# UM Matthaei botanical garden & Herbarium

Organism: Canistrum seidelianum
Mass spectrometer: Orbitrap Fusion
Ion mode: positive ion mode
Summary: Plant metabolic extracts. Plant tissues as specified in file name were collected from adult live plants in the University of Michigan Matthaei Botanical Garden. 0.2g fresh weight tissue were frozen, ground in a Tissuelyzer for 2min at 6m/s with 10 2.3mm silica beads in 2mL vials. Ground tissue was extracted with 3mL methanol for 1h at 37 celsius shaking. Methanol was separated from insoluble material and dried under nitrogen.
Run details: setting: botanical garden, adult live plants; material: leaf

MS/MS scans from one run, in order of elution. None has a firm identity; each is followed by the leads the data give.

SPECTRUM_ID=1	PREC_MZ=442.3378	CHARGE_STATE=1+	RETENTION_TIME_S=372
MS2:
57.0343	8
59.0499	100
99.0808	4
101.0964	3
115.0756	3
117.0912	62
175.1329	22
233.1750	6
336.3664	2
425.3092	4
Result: Likely PPG (7), CC(O)COC(C)COC(C)COC(C)COC(C)COC(C)COC(C)CO (C21H44O8, [M+NH4]+). Class: Organooxygen compounds. (p = 0.86).
Peak assignments: m/z 57.0343 C3H5O+; m/z 59.0499 C3H7O+; m/z 117.0912 C6H13O2+; m/z 175.1329 C9H19O3+; m/z 233.1750 C12H25O4+
Ranked candidates for C21H44O8 [M+NH4]+: PPG (7), CC(O)COC(C)COC(C)COC(C)COC(C)COC(C)COC(C)CO, p=0.86; CC(O)COCC(C)OCC(C)OCC(C)OCC(C)OCC(C)OCC(C)O, p=0.03; not listed, p=0.11

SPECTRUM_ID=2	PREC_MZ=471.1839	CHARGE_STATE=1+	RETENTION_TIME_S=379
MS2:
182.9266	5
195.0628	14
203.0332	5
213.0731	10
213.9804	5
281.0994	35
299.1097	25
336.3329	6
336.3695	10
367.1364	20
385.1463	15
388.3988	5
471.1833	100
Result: Likely CC(O)CC(=O)OC(C)CC(=O)OC(C)CC(=O)OC(C)CC(=O)OC(C)CC(=O)O (C20H32O11, [M+Na]+). (p = 0.76).
Peak assignments: m/z 195.0628 C8H12NaO4+; m/z 203.0332 C11H7O4+; m/z 213.0731 C8H14NaO5+; m/z 281.0994 C12H18NaO6+; m/z 299.1097 C12H20NaO7+; m/z 367.1364 C16H24NaO8+; m/z 385.1463 C16H26NaO9+; m/z 471.1833 precursor
Ranked candidates for C20H32O11 [M+Na]+: CC(O)CC(=O)OC(C)CC(=O)OC(C)CC(=O)OC(C)CC(=O)OC(C)CC(=O)O, p=0.76; not listed, p=0.24

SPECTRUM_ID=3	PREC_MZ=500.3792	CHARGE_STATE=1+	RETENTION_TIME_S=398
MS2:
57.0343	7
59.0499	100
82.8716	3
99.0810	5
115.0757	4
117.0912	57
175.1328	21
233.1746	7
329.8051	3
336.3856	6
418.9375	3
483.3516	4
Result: Likely PPG (8), CC(O)COC(C)COC(C)COC(C)COC(C)COC(C)COC(C)COC(C)CO (C24H50O9, [M+NH4]+). (p = 0.72).
Peak assignments: m/z 57.0343 C3H5O+; m/z 59.0499 C3H7O+; m/z 99.0810 C6H11O+; m/z 117.0912 C6H13O2+; m/z 175.1328 C9H19O3+; m/z 233.1746 C12H25O4+; m/z 483.3516 C24H51O9+
Ranked candidates for C24H50O9 [M+NH4]+: PPG (8), CC(O)COC(C)COC(C)COC(C)COC(C)COC(C)COC(C)COC(C)CO, p=0.72; CC(O)COC(C)COC(C)COC(C)COCC(C)OCC(C)OCC(C)OCC(C)O, p=0.06; not listed, p=0.22

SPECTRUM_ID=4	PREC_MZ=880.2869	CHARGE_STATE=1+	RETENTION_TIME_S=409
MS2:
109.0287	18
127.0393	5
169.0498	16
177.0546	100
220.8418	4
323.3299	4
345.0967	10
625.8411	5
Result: [M+NH4]+ of C40H46O21; a weak lead is COc1cc(C=CC(=O)OCC2OC(COC(C)=O)(OC3OC(COC(C)=O)C(O)C(OC(C)=O)C3OC(C)=O)C(OC(=O)C=Cc3ccc(O)c(OC)c3)C2O)ccc1O or something close to it. (p = 0.53).
Peak assignments: m/z 109.0287 C6H5O2+; m/z 127.0393 C6H7O3+; m/z 169.0498 C8H9O4+; m/z 177.0546 C10H9O3+; m/z 345.0967 C18H17O7+
Ranked candidates for C40H46O21 [M+NH4]+: COc1cc(C=CC(=O)OCC2OC(COC(C)=O)(OC3OC(COC(C)=O)C(OC(C)=O)C(O)C3OC(C)=O)C(OC(=O)C=Cc3ccc(O)c(OC)c3)C2O)ccc1O, p=0.30; COc1cc(C=CC(=O)OCC2OC(COC(C)=O)(OC3OC(COC(C)=O)C(O)C(OC(C)=O)C3OC(C)=O)C(OC(=O)C=Cc3ccc(O)c(OC)c3)C2O)ccc1O, p=0.19; COc1cc(C=CC(=O)OCC2OC(COC(C)=O)(OC3OC(COC(C)=O)C(OC(C)=O)C(OC(C)=O)C3O)C(OC(=O)C=Cc3ccc(O)c(OC)c3)C2O)ccc1O, p=0.09; not listed, p=0.42

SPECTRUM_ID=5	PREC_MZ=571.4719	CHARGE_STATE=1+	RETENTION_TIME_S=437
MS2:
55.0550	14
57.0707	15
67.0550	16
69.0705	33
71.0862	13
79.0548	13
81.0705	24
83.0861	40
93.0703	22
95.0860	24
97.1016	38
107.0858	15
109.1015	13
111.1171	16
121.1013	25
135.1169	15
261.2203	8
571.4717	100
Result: Best ion formula, uncertain: C35H64NaO4+. Another ion of the same compound would help confirm this. (p = 0.90).
Peak assignments: m/z 55.0550 C4H7+; m/z 57.0707 C4H9+; m/z 67.0550 C5H7+; m/z 69.0705 C5H9+; m/z 71.0862 C5H11+; m/z 79.0548 C6H7+; m/z 81.0705 C6H9+; m/z 83.0861 C6H11+; m/z 93.0703 C7H9+; m/z 95.0860 C7H11+; m/z 97.1016 C7H13+; m/z 107.0858 C8H11+; m/z 109.1015 C8H13+; m/z 111.1171 C8H15+; m/z 121.1013 C9H13+; m/z 135.1169 C10H15+; m/z 571.4717 precursor

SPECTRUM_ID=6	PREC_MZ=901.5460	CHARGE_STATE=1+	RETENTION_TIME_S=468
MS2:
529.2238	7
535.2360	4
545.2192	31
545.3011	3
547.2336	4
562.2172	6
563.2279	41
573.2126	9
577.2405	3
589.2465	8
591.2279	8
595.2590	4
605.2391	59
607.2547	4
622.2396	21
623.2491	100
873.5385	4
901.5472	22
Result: Best ion formula, uncertain: C55H73N4O7+. (p = 0.64).
Peak assignments: m/z 535.2360 C32H31N4O4+; m/z 545.2192 C33H29N4O4+; m/z 563.2279 C33H31N4O5+; m/z 573.2126 C34H29N4O5+; m/z 589.2465 C35H33N4O5+; m/z 605.2391 C35H33N4O6+; m/z 622.2396 C35H34N4O7+•; m/z 623.2491 C35H35N4O7+; m/z 901.5472 precursor
Ranked candidates for C55H72N4O7 [M+H]+: C=CC1=C(C)C2=NC1=CC1=NC(=C(CC)C1=CO)C=c1[nH]c3c(c1C)C(=O)C(O)(C(=O)OC)C=3C1=NC(=C2)C(C)C1CCC(=O)OCC=C(C)CCCC(C)CCCC(C)CCCC(C)C, p=0.50; not listed, p=0.50

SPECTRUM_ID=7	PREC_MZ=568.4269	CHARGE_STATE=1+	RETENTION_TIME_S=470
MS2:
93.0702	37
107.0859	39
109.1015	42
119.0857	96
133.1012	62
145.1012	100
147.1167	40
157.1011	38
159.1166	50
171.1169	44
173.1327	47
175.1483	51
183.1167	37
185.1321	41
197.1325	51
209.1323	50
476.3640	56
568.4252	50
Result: Small ions: 173.1327 C13H17+, 171.1169 C13H15+, 159.1166 C12H15+, 157.1011 C12H13+, 147.1167 C11H15+, 145.1012 C11H13+, 133.1012 C10H13+, 119.0857 C9H11+, 109.1015 C8H13+, 107.0859 C8H11+, 93.0702 C7H9+. Ranked ion formulas (unconfirmed): C36H59NO2P+, score 0.10. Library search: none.

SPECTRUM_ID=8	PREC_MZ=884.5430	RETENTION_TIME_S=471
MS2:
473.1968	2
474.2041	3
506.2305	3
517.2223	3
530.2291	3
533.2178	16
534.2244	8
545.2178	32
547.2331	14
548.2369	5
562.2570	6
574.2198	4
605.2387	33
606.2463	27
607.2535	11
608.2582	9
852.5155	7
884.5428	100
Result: Best ion formula, uncertain: C55H71N4O6+. What was isolated is the M+1 isotope of that ion. (p = 0.63)

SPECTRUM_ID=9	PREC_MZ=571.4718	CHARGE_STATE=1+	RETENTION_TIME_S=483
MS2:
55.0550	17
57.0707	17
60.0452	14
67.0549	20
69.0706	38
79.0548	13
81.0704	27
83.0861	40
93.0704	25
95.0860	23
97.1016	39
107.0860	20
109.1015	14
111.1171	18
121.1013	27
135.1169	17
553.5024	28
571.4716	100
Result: Best ion formula, uncertain: C37H63O4+.
Peak assignments: m/z 55.0550 C4H7+; m/z 57.0707 C4H9+; m/z 67.0549 C5H7+; m/z 69.0706 C5H9+; m/z 79.0548 C6H7+; m/z 81.0704 C6H9+; m/z 83.0861 C6H11+; m/z 93.0704 C7H9+; m/z 95.0860 C7H11+; m/z 97.1016 C7H13+; m/z 107.0860 C8H11+; m/z 109.1015 C8H13+; m/z 111.1171 C8H15+; m/z 121.1013 C9H13+; m/z 135.1169 C10H15+; m/z 571.4716 precursor

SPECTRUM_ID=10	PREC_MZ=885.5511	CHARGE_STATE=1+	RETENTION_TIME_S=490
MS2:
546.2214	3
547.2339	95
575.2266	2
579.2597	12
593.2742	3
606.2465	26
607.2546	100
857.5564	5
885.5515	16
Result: [M+H]+ of C55H72N4O6; a weak lead is Pheophytin-b, C=Cc1c(C)c2cc3nc(c4c5[nH]c(cc6nc(cc1[nH]2)C(C=O)=C6CC)c(C)c5C(=O)C4C(=O)OC)C(CCC(=O)OCC=C(C)CCCC(C)CCCC(C)CCCC(C)C)C3C or something close to it. (p = 0.67).
Peak assignments: m/z 547.2339 C33H31N4O4+; m/z 579.2597 C34H35N4O5+; m/z 606.2465 C35H34N4O6+•; m/z 607.2546 C35H35N4O6+; m/z 857.5564 C54H73N4O5+; m/z 885.5515 precursor
Ranked candidates for C55H72N4O6 [M+H]+: Pheophytin-b, C=Cc1c(C)c2cc3nc(c4c5[nH]c(cc6nc(cc1[nH]2)C(C=O)=C6CC)c(C)c5C(=O)C4C(=O)OC)C(CCC(=O)OCC=C(C)CCCC(C)CCCC(C)CCCC(C)C)C3C, p=0.67; not listed, p=0.33

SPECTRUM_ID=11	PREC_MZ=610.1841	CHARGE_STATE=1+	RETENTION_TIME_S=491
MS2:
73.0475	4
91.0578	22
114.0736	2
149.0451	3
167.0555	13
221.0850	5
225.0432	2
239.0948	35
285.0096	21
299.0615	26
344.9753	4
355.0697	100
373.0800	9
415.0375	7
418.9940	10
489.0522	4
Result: Reads as siloxane background ion. (p = 0.95)

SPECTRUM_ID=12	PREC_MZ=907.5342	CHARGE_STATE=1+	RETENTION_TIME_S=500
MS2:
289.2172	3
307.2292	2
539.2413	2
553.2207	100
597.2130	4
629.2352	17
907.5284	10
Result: Best ion formula, uncertain: C55H72N4NaO6+. (p = 0.63).
Peak assignments: m/z 553.2207 C33H30N4NaO3+; m/z 629.2352 C35H34N4NaO6+; m/z 907.5284 precursor
Ranked candidates for C55H72N4O6 [M+Na]+: Pheophytin-b, C=Cc1c(C)c2cc3nc(c4c5[nH]c(cc6nc(cc1[nH]2)C(C=O)=C6CC)c(C)c5C(=O)C4C(=O)OC)C(CCC(=O)OCC=C(C)CCCC(C)CCCC(C)CCCC(C)C)C3C, p=0.30; not listed, p=0.70

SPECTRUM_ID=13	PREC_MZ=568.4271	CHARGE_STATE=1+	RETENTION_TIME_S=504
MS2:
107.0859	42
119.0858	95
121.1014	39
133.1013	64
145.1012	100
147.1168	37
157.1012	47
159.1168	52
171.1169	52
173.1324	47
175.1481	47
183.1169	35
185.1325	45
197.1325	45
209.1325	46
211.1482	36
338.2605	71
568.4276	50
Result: Small ions: 173.1324 C13H17+, 171.1169 C13H15+, 159.1168 C12H15+, 157.1012 C12H13+, 147.1168 C11H15+, 145.1012 C11H13+, 133.1013 C10H13+, 121.1014 C9H13+, 119.0858 C9H11+, 107.0859 C8H11+. Ranked ion formulas (unconfirmed): C36H59NO2P+, score 0.12. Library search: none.

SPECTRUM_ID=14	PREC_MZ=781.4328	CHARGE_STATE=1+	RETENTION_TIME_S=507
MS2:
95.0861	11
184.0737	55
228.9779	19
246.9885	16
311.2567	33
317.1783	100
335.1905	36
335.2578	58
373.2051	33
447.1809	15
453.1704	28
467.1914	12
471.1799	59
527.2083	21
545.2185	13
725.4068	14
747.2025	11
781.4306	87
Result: Small ions: 95.0861 C7H11+. No formula scored well. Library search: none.
